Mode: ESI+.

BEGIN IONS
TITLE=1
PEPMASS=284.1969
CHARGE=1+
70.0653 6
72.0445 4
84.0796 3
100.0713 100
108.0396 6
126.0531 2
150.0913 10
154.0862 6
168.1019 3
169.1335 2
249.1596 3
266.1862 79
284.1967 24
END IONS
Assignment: Tentative composition C14H26N3O3+. This ion alone may not settle the call. Elutes at 414 s.

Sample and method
Species: Caenorhabditis elegans
Acquired on: Q Exactive HF
Run details: method: positive ion mode; genotype: cest-33 mutant; material: worm body (endo-metabolome)
Study: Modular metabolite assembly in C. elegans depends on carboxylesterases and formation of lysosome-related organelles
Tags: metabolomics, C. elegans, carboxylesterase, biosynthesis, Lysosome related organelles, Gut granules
